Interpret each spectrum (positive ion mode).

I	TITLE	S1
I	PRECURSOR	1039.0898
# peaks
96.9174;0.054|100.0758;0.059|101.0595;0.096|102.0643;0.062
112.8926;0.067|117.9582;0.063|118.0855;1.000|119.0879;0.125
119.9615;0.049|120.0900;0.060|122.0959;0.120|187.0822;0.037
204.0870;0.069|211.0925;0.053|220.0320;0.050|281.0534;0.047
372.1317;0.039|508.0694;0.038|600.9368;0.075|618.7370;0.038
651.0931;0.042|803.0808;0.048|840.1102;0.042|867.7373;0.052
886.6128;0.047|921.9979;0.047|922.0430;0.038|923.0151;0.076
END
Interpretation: Low-mass fragments fit 122.0959 C8H12N+, 118.0855 C5H12NO2+, 100.0758 C5H10NO+. No confident formula. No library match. Elutes at 61 s.

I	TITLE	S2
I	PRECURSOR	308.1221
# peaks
104.9828;0.085|107.0541;0.123|109.0647;0.115 (C7H9O+)|112.0483;0.077
116.9886;0.115|120.0573;0.093|120.0769;0.083 (C3H10N3O2+)|121.0116;0.126
136.0038;0.085|136.0595;0.057 (C4H10NO4+)|138.9991;0.070|142.0461;0.108
149.0582;0.214|150.0669;0.160 (C9H10O2+•)|173.0535;0.088|177.0565;0.075
186.9218;0.069|192.0750;1.000 (C9H10N3O2+)|193.0819;0.085 (C6H13N2O5+)|198.0408;0.038
205.0025;0.102|213.0205;0.080|213.1337;0.057|235.1265;0.092
242.0382;0.083|247.9720;0.067|259.1006;0.056
END
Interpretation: Ion formula probably C14H18N3O5+. Elutes at 72 s.

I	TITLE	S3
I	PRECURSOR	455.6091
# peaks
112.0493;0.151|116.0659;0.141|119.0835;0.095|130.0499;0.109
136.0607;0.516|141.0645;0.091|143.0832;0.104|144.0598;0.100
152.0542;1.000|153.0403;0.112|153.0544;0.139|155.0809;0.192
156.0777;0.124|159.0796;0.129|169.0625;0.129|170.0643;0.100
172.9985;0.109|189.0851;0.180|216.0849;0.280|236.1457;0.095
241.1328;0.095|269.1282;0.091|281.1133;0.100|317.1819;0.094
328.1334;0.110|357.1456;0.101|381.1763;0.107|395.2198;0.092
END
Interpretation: Low-mass fragments fit 130.0499 C5H8NO3+, 112.0493 C4H6N3O+. No confident formula. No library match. Elutes at 158 s.

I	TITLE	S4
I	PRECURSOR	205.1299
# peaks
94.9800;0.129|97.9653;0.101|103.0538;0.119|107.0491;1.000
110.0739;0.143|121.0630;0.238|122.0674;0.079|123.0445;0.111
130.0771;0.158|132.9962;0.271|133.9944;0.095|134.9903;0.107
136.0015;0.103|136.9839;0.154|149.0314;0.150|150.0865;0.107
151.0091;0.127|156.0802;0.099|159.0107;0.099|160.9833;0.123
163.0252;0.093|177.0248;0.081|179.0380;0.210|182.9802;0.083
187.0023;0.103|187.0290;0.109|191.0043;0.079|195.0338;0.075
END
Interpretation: No confident formula. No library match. Elutes at 198 s.

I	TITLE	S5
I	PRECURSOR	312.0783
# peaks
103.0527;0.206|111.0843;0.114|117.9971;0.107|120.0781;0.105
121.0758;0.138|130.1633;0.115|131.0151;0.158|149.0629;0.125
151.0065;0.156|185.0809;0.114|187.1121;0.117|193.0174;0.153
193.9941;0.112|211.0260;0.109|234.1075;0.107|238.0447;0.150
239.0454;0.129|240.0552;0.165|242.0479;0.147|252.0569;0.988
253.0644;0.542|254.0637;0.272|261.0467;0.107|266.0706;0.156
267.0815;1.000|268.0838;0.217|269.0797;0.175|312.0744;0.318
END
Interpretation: Neutral losses: C2H4O2 to 252.0569. No confident formula. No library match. Elutes at 218 s.

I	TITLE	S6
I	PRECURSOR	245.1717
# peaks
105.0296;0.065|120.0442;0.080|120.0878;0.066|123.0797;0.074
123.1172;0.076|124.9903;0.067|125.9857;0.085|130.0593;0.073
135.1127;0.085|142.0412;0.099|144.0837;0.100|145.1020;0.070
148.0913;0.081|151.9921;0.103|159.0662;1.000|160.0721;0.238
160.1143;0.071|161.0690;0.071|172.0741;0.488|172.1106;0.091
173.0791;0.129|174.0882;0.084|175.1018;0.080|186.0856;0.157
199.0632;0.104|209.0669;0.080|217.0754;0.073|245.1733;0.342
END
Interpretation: Ion formula probably C16H22NO+. What was isolated is the M+1 isotope of that ion. Elutes at 291 s.

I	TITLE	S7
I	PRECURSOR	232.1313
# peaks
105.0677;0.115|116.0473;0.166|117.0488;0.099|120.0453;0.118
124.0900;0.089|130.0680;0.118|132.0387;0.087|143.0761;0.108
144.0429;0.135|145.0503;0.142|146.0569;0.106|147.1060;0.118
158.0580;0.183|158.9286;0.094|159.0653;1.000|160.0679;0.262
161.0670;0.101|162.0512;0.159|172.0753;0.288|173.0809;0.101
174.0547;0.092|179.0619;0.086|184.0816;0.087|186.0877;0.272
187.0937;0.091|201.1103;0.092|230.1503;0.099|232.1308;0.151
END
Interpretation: Likely formula C14H17NO2 ([M+H]+, ion C14H18NO2+). Some main peaks are unassigned, so the spectrum may be mixed. Elutes at 300 s.

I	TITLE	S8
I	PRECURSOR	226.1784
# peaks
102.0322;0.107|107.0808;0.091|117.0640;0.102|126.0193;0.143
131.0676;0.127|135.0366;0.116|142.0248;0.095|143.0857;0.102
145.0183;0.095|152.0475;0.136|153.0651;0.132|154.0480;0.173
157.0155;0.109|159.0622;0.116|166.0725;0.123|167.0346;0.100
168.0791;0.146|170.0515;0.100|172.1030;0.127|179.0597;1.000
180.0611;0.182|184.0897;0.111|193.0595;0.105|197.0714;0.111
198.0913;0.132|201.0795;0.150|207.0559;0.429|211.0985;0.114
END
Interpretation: No confident formula. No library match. Elutes at 309 s.

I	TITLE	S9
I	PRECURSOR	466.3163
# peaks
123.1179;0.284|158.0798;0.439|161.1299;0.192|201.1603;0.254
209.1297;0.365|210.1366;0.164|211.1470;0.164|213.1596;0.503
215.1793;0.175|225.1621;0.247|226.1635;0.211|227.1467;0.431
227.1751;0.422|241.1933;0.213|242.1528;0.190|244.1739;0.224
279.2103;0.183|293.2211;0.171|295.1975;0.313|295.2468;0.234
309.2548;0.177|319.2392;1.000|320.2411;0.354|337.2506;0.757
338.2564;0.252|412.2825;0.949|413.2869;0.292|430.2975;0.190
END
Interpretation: Ion formula probably C26H44NO6+. Elutes at 310 s.

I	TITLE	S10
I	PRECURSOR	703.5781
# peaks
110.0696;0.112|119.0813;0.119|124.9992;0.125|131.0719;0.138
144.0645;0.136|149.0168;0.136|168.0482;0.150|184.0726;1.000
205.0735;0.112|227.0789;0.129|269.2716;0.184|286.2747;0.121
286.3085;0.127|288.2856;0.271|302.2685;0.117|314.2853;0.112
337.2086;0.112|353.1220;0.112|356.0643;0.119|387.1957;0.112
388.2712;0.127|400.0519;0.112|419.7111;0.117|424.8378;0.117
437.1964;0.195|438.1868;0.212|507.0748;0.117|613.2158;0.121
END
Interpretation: Low-mass fragments fit 144.0645 C6H10NO3+. No confident formula. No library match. Elutes at 359 s.

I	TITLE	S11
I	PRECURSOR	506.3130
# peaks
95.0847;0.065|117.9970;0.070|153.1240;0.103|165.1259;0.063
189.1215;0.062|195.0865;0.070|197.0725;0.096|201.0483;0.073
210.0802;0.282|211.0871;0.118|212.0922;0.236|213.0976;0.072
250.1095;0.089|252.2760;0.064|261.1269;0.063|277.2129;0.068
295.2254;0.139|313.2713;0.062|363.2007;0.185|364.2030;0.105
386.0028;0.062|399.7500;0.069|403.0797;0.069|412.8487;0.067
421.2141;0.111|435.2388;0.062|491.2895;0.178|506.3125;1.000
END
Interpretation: Low-mass fragments fit 95.0847 C7H11+. No confident formula. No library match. Elutes at 370 s.

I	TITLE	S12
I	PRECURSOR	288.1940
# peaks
109.1007;0.047 (C8H13+)|116.0509;0.047|120.0455;0.087|144.0403;0.125
145.0757;0.043|147.1108;0.044|154.9414;0.089|155.0809;0.045
158.0583;0.104|159.0673;1.000 (C10H9NO+•)|159.0964;0.069|160.0689;0.102
162.0547;0.296 (C9H8NO2+)|163.0584;0.069|172.0728;0.190|172.9495;0.056
173.0850;0.089|175.0609;0.105 (C10H9NO2+•)|186.0886;0.260|187.0923;0.054
188.0678;0.050|210.9682;0.045|214.1202;0.101|228.1330;0.064
247.1260;0.047|256.2592;0.078|270.1808;0.076|288.1940;0.709 (C18H26NO2+ precursor)
END
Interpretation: Ion formula probably C18H26NO2+. A better scan would help confirm this. Elutes at 383 s.

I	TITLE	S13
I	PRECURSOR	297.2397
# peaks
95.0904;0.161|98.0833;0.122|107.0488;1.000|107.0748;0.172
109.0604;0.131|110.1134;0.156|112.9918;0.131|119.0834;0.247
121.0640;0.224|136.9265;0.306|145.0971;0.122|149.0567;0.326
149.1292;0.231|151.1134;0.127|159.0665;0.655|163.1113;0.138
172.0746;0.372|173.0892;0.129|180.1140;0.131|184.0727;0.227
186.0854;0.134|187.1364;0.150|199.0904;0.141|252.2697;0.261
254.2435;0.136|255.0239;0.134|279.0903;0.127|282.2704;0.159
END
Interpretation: Ion formula probably C18H33O3+. Some main peaks are unassigned, so the spectrum may be mixed. Elutes at 385 s.

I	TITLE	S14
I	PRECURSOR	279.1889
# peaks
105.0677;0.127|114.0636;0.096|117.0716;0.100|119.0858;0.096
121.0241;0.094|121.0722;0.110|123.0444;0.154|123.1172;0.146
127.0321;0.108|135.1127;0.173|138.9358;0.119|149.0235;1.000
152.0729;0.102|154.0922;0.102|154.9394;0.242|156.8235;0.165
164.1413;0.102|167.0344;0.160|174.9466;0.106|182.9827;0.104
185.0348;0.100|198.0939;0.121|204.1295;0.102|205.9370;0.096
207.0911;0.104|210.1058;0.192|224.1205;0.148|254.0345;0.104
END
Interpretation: Low-mass fragments fit 123.1172 C9H15+, 119.0858 C9H11+. No confident formula. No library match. Elutes at 389 s.

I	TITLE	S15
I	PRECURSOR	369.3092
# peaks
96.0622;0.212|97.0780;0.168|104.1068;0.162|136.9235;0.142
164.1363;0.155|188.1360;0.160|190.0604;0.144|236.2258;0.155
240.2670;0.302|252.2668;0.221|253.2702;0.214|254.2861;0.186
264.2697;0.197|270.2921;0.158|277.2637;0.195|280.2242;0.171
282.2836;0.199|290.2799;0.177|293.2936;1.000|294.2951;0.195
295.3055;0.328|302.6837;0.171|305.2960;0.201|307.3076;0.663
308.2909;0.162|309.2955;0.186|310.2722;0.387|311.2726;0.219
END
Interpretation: Neutral losses: CH2O2 + H2O to 305.2960, C5H7NO3 to 240.2670. Low-mass fragments fit 104.1068 C5H14NO+. Commonly read as 104.1068 (choline), though other structures fit. Tentative formulas, best first: C21H41N2O3+ 0.46. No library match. Elutes at 396 s.

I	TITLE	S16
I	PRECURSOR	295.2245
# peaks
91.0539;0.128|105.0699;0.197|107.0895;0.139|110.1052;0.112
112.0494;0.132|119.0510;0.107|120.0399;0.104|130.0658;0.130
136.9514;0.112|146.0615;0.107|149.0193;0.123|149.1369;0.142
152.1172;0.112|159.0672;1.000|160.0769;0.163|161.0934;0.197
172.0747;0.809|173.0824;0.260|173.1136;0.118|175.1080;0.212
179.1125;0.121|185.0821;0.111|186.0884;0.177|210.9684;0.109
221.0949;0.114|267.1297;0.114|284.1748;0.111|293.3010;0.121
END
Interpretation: Low-mass fragments fit 152.1172 C8H14N3+, 112.0494 C4H6N3O+, 91.0539 C7H7+. No confident formula. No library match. Elutes at 396 s.

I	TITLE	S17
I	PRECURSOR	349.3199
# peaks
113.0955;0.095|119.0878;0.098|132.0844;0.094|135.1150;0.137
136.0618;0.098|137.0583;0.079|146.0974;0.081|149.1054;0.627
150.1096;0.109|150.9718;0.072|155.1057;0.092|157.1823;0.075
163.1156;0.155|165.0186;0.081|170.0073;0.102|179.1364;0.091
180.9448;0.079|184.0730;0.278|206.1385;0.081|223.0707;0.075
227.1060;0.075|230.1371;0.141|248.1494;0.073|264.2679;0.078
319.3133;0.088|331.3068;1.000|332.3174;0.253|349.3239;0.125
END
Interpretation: No confident formula. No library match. Elutes at 412 s.

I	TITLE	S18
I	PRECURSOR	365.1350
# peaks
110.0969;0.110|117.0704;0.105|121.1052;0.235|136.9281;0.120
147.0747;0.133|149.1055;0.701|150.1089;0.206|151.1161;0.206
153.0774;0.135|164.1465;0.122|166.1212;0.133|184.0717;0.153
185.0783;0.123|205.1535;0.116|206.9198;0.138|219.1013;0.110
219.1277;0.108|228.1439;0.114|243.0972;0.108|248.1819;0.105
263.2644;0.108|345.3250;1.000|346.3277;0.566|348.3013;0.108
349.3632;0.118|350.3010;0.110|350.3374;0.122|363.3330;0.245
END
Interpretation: Low-mass fragments fit 147.0747 C5H11N2O3+, 117.0704 C9H9+, 110.0969 C7H12N+. No confident formula. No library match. Elutes at 414 s.

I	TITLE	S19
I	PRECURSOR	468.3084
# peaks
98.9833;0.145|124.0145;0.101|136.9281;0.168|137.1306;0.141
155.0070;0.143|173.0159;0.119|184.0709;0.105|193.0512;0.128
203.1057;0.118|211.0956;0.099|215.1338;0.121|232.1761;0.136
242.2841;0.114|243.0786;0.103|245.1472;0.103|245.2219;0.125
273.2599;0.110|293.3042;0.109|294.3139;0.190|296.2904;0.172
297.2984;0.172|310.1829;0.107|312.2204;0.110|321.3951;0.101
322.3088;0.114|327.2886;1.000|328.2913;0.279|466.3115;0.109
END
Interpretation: Ion formula probably C22H47NO7P+. A better scan would help confirm this. Elutes at 414 s.

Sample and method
Species: Homo sapiens
Mass spectrometer: maXis
Study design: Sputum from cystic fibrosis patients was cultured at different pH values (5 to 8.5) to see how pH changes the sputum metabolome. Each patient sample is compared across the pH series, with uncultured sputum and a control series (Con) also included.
Run details: clinical group: cystic fibrosis; treatment: culture in medium at set pH; dose: pH 7.5; material: cystic fibrosis sputum
Data set: WinCF pH Experiment Dec 2015
Repository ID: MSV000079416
